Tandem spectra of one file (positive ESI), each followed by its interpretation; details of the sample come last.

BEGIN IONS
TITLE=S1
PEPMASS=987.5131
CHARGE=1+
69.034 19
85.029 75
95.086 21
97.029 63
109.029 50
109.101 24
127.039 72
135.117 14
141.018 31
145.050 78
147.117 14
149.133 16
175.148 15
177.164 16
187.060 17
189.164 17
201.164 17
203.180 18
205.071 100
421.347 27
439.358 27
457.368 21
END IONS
Fragments with one fitting formula: 149.133 C11H17+, 147.117 C11H15+, 135.117 C10H15+, 109.101 C8H13+, 95.086 C7H11+, 85.029 C4H5O2+. RT = 3.4 min

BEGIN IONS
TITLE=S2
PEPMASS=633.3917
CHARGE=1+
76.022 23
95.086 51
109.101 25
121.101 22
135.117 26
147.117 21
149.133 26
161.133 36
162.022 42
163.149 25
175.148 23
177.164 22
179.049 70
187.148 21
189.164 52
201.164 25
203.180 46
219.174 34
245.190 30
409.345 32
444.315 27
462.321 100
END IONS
Ion C35H57N2O6S+, likely [M+H]+ of C35H56N2O6S; structure open. RT = 4.5 min.
Peaks: 76.022 C2H6NS+; 95.086 C7H11+; 109.101 C8H13+; 121.101 C9H13+; 135.117 C10H15+; 147.117 C11H15+; 149.133 C11H17+; 161.133 C12H17+; 162.022 C5H8NO3S+; 163.149 C12H19+; 175.148 C13H19+; 177.164 C13H21+; 187.148 C14H19+; 189.164 C14H21+; 201.164 C15H21+; 203.180 C15H23+; 219.174 C15H23O+; 245.190 C17H25O+; 444.315 C24H46NO4S+ loss of C11H11NO2; 462.321 C27H44NO5+ loss of C8H13NOS

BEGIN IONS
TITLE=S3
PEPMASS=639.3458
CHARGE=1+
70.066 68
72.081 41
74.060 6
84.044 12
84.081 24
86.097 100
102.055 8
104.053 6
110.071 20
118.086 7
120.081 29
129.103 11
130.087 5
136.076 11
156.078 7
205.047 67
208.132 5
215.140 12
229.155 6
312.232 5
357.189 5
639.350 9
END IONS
Ion C31H48N6NaO7+, likely [M+Na]+ of C31H48N6O7; structure open. This ion alone may not settle the call. RT = 3.0 min.
Peaks: 70.066 C4H8N+; 72.081 C4H10N+; 74.060 C3H8NO+; 84.044 C4H6NO+; 84.081 C5H10N+; 86.097 C5H12N+; 102.055 C4H8NO2+; 110.071 C5H8N3+; 118.086 C5H12NO2+; 120.081 C8H10N+; 129.103 C6H13N2O+; 130.087 C6H12NO2+; 136.076 C8H10NO+; 208.132 C10H19NNaO2+; 639.350 precursor

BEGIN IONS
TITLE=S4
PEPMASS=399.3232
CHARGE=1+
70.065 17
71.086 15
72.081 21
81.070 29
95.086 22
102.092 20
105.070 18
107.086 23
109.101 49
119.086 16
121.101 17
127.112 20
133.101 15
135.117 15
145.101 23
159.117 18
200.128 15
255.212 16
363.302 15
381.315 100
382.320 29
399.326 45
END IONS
Mass differences fit 2 H2O to 363.302. Fragments with one fitting formula: 159.117 C12H15+, 145.101 C11H13+, 135.117 C10H15+, 133.101 C10H13+, 121.101 C9H13+, 119.086 C9H11+, 109.101 C8H13+, 107.086 C8H11+, 105.070 C8H9+, 95.086 C7H11+, 81.070 C6H9+, 72.081 C4H10N+, 71.086 C5H11+, 70.065 C4H8N+. RT = 3.8 min

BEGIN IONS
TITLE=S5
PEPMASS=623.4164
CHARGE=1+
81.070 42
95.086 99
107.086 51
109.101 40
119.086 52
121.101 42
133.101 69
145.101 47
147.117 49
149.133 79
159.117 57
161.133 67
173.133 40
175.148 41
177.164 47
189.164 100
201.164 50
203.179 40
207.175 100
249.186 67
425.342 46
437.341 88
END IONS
Fragments with one fitting formula: 173.133 C13H17+, 161.133 C12H17+, 159.117 C12H15+, 149.133 C11H17+, 147.117 C11H15+, 145.101 C11H13+, 133.101 C10H13+, 121.101 C9H13+, 119.086 C9H11+, 109.101 C8H13+, 107.086 C8H11+, 95.086 C7H11+, 81.070 C6H9+. RT = 3.8 min

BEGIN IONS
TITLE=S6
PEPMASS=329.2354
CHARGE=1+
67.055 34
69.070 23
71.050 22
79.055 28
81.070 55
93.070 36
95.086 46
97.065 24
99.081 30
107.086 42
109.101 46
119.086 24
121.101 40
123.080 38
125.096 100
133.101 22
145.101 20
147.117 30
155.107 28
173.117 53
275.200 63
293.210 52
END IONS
Fragments with one fitting formula: 121.101 C9H13+, 119.086 C9H11+, 109.101 C8H13+, 107.086 C8H11+, 95.086 C7H11+, 93.070 C7H9+, 81.070 C6H9+, 79.055 C6H7+, 69.070 C5H9+, 67.055 C5H7+. RT = 3.0 min

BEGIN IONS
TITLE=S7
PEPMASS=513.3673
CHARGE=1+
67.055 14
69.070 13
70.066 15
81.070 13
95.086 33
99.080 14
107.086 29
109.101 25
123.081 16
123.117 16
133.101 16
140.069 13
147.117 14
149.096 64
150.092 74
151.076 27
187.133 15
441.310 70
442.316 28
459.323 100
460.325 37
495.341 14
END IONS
Fragments with one fitting formula: 147.117 C11H15+, 133.101 C10H13+, 123.117 C9H15+, 109.101 C8H13+, 107.086 C8H11+, 95.086 C7H11+, 81.070 C6H9+, 70.066 C4H8N+, 69.070 C5H9+, 67.055 C5H7+. Ranked ion formulas (unconfirmed): C31H49N2O4+, score 0.14. RT = 4.1 min

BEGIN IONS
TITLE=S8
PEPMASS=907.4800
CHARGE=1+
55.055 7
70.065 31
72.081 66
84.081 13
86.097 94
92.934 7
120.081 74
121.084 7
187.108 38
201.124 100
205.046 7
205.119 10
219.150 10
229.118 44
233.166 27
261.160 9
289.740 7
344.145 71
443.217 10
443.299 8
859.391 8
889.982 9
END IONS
Fragments with one fitting formula: 120.081 C8H10N+, 86.097 C5H12N+, 84.081 C5H10N+, 72.081 C4H10N+, 70.065 C4H8N+, 55.055 C4H7+. RT = 3.4 min

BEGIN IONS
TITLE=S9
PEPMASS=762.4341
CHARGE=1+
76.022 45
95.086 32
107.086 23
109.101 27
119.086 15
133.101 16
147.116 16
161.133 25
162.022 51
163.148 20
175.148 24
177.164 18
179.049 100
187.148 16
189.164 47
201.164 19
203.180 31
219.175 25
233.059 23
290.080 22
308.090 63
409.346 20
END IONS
Tentative composition C40H64N3O9S+. RT = 4.5 min.
Peaks: 76.022 C2H6NS+; 95.086 C7H11+; 107.086 C8H11+; 109.101 C8H13+; 119.086 C9H11+; 133.101 C10H13+; 147.116 C11H15+; 161.133 C12H17+; 162.022 C5H8NO3S+; 163.148 C12H19+; 175.148 C13H19+; 177.164 C13H21+; 187.148 C14H19+; 189.164 C14H21+; 201.164 C15H21+; 203.180 C15H23+; 219.175 C15H23O+

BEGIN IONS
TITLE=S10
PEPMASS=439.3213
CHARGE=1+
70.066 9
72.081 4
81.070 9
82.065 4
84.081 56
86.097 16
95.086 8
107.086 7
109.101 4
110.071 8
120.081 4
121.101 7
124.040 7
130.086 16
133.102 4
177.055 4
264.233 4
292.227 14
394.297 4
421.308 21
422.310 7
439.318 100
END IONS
Fragments with one fitting formula: 133.102 C10H13+, 121.101 C9H13+, 120.081 C8H10N+, 109.101 C8H13+, 107.086 C8H11+, 95.086 C7H11+, 86.097 C5H12N+, 84.081 C5H10N+, 82.065 C5H8N+, 81.070 C6H9+, 72.081 C4H10N+, 70.066 C4H8N+. RT = 3.3 min

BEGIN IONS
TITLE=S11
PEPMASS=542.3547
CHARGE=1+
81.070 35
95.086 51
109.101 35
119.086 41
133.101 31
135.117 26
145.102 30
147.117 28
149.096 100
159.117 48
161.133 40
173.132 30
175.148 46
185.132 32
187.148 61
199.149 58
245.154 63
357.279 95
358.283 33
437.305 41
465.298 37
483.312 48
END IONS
Fragments with one fitting formula: 173.132 C13H17+, 161.133 C12H17+, 159.117 C12H15+, 147.117 C11H15+, 145.102 C11H13+, 135.117 C10H15+, 133.101 C10H13+, 119.086 C9H11+, 109.101 C8H13+, 95.086 C7H11+, 81.070 C6H9+. RT = 4.6 min

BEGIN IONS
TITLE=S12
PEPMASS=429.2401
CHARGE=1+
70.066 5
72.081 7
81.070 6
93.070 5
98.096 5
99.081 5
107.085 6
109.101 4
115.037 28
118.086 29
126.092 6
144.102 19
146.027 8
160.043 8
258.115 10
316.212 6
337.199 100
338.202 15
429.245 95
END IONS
Fragments with one fitting formula: 118.086 C5H12NO2+, 107.085 C8H11+, 81.070 C6H9+, 72.081 C4H10N+. RT = 3.6 min

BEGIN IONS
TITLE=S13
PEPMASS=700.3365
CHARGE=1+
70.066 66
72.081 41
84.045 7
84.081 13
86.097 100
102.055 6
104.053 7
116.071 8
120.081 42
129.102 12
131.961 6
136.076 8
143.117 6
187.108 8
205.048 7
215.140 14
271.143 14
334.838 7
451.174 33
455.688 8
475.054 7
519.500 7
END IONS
Fragments with one fitting formula: 120.081 C8H10N+, 116.071 C5H10NO2+, 102.055 C4H8NO2+, 86.097 C5H12N+, 84.081 C5H10N+, 84.045 C4H6NO+, 72.081 C4H10N+, 70.066 C4H8N+. RT = 3.2 min

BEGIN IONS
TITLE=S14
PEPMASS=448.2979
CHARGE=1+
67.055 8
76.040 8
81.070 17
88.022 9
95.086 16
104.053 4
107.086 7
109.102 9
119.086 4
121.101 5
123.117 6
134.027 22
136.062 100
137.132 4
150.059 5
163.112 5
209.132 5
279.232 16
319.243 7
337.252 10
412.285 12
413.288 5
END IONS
Fragments with one fitting formula: 123.117 C9H15+, 109.102 C8H13+, 107.086 C8H11+, 95.086 C7H11+, 81.070 C6H9+, 76.040 C2H6NO2+, 67.055 C5H7+. RT = 3.4 min

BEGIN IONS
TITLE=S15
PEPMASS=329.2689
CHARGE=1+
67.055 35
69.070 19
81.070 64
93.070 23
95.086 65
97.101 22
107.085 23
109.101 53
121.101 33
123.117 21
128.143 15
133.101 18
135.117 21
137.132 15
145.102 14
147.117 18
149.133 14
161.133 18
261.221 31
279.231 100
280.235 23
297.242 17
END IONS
Ion C19H37O4+, likely [M+H]+ of C19H36O4; structure open. RT = 4.4 min.
Peaks: 67.055 C5H7+; 69.070 C5H9+; 81.070 C6H9+; 93.070 C7H9+; 95.086 C7H11+; 97.101 C7H13+; 107.085 C8H11+; 109.101 C8H13+; 121.101 C9H13+; 123.117 C9H15+; 133.101 C10H13+ loss of C9H24O4; 135.117 C10H15+ loss of C9H22O4; 137.132 C10H17+ loss of C9H20O4; 145.102 C11H13+ loss of C8H24O4; 147.117 C11H15+ loss of C8H22O4; 149.133 C11H17+ loss of C8H20O4; 161.133 C12H17+ loss of C7H20O4; 261.221 C18H29O+ loss of CH8O3; 279.231 C18H31O2+ loss of CH6O2; 297.242 C18H33O3+ loss of CH4O

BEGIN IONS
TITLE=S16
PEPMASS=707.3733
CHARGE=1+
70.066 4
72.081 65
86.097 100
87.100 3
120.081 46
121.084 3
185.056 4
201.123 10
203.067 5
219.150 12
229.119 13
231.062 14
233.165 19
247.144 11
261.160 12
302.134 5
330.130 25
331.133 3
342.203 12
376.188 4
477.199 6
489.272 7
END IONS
Tentative composition C36H55N2O12+. This ion alone may not settle the call. RT = 3.1 min.
Peaks: 72.081 C4H10N+; 86.097 C5H12N+; 120.081 C8H10N+; 201.123 C9H17N2O3+; 203.067 C7H11N2O5+; 219.150 C13H19N2O+; 229.119 C10H17N2O4+; 231.062 C8H11N2O6+; 233.165 C14H21N2O+; 247.144 C14H19N2O2+; 261.160 C15H21N2O2+; 330.130 C25H16N+; 342.203 C18H30O6+•; 477.199 C21H33O12+; 489.272 C24H41O10+

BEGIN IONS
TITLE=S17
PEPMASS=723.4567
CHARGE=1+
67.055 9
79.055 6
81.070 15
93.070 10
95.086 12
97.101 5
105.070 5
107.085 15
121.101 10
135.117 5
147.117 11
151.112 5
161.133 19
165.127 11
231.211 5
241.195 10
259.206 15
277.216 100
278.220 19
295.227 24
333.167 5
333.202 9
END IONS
Fragments with one fitting formula: 161.133 C12H17+, 147.117 C11H15+, 121.101 C9H13+, 107.085 C8H11+, 97.101 C7H13+, 95.086 C7H11+, 93.070 C7H9+, 81.070 C6H9+, 79.055 C6H7+, 67.055 C5H7+. RT = 4.6 min

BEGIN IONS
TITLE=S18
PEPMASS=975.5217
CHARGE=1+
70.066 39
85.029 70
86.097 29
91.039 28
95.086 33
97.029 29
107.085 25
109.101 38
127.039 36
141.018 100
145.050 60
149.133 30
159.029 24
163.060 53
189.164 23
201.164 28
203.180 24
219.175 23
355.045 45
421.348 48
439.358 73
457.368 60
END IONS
Fragments with one fitting formula: 149.133 C11H17+, 109.101 C8H13+, 107.085 C8H11+, 95.086 C7H11+, 91.039 C3H7O3+, 86.097 C5H12N+, 85.029 C4H5O2+, 70.066 C4H8N+. RT = 3.1 min

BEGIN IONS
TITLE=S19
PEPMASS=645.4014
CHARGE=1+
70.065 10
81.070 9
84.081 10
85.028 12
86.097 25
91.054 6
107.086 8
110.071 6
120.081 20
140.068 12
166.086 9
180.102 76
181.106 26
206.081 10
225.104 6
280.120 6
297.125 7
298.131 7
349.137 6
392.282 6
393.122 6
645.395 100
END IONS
Fragments with one fitting formula: 120.081 C8H10N+, 107.086 C8H11+, 91.054 C7H7+, 86.097 C5H12N+, 85.028 C4H5O2+, 84.081 C5H10N+, 81.070 C6H9+, 70.065 C4H8N+. RT = 3.8 min

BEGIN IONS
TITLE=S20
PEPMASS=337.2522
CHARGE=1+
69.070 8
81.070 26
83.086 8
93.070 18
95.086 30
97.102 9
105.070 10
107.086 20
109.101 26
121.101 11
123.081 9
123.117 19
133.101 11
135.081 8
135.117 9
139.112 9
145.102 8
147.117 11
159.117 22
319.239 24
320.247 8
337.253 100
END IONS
Fragments with one fitting formula: 159.117 C12H15+, 147.117 C11H15+, 145.102 C11H13+, 135.117 C10H15+, 133.101 C10H13+, 123.117 C9H15+, 121.101 C9H13+, 109.101 C8H13+, 107.086 C8H11+, 105.070 C8H9+, 97.102 C7H13+, 95.086 C7H11+, 93.070 C7H9+, 83.086 C6H11+, 81.070 C6H9+, 69.070 C5H9+. RT = 3.9 min

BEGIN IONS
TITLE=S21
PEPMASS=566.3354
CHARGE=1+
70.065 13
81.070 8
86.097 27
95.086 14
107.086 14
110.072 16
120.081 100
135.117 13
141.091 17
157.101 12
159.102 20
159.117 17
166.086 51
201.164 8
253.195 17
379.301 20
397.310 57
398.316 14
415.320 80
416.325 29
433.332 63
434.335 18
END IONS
Tentative composition C27H52NO9S+. Likely class: Steroids and steroid derivatives. RT = 3.5 min.
Peaks: 81.070 C6H9+; 95.086 C7H11+; 107.086 C8H11+; 135.117 C10H15+; 141.091 C8H13O2+; 157.101 C12H13+; 159.102 C8H15O3+; 159.117 C12H15+; 166.086 C9H12NO2+; 201.164 C15H21+; 253.195 C19H25+; 379.301 C24H43OS+ loss of C3H9NO8

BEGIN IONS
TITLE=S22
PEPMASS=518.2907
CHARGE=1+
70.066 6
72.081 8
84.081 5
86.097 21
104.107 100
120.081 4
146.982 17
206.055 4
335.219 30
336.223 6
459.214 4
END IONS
Fragments with one fitting formula: 104.107 C5H14NO+, 86.097 C5H12N+, 84.081 C5H10N+, 72.081 C4H10N+, 70.066 C4H8N+. RT = 3.2 min

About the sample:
Organism or sample type: Mus musculus
Mass spectrometer: Q Exactive
Preparation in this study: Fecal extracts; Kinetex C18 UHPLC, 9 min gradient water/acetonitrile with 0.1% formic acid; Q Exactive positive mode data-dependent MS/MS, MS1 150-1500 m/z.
Strain: C57BL/6N
Method: C18 UHPLC, Q Exactive, positive mode
Material: feces
Dataset: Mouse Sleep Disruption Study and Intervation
